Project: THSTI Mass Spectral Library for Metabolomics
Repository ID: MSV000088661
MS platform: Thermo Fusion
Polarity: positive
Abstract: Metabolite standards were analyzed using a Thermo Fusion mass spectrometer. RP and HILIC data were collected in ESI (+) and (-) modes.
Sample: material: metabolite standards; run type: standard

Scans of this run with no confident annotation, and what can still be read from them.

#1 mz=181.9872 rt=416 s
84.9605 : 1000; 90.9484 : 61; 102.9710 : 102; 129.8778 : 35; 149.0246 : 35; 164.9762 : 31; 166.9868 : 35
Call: Reads as inorganic or metal-containing ion. This scan alone may not settle the call.

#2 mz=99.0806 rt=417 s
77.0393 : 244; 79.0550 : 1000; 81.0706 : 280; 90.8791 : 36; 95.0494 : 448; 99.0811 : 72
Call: C6H11O+; most likely C6H10O as [M+H]+. No structure assigned.

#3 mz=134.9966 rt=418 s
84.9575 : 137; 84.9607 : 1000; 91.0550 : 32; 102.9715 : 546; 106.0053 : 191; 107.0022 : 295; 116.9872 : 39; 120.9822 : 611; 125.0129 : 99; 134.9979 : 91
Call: Reads as calcium adduct ion (CaC2H7O4+). This scan alone may not settle the call.

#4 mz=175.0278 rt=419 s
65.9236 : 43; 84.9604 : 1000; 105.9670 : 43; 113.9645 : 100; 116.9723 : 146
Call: Reads as inorganic or metal-containing ion. This scan alone may not settle the call.

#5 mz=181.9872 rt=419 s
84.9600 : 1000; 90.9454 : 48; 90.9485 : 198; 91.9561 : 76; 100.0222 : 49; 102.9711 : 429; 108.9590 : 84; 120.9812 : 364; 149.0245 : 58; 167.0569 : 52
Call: Reads as inorganic or metal-containing ion.

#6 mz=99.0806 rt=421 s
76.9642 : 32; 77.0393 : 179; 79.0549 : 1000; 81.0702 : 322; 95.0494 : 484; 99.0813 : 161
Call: C6H11O+; most likely C6H10O as [M+H]+. No structure assigned.

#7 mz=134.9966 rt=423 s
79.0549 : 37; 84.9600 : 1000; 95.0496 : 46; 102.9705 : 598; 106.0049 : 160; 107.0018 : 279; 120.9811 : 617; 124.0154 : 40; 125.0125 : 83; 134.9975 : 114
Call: Reads as inorganic or metal-containing ion.

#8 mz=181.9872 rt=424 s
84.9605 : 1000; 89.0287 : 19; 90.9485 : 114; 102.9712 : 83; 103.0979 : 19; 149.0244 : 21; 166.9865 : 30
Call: Reads as inorganic or metal-containing ion. This scan alone may not settle the call.

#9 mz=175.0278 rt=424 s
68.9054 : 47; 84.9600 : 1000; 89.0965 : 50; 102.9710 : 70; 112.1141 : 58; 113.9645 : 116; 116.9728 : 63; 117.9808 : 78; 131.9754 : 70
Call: Reads as inorganic or metal-containing ion.

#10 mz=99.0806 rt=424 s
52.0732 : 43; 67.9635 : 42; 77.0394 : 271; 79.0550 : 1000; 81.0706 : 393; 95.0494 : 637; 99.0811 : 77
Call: C6H11O+; most likely C6H10O as [M+H]+. No structure assigned.

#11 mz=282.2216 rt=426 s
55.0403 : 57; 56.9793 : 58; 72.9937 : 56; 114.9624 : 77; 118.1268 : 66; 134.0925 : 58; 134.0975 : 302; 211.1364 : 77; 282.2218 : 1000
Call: The ion is C20H28N+. This scan alone may not settle the call.

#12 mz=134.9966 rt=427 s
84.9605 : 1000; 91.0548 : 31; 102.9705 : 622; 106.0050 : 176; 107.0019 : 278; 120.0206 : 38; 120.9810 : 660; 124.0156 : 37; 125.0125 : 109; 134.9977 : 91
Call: Reads as calcium adduct ion (CaC2H7O4+).

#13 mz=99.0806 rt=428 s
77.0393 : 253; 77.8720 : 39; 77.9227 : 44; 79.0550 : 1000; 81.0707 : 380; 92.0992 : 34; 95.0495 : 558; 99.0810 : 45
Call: C6H11O+; most likely C6H10O as [M+H]+. No structure assigned.

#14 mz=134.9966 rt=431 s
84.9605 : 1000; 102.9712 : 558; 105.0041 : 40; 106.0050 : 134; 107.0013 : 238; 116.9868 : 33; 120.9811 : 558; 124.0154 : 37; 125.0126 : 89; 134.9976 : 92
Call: Reads as metal adduct ion.

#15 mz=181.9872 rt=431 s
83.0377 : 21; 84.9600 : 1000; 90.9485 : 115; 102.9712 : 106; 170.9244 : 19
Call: Reads as inorganic or metal-containing ion. This scan alone may not settle the call.
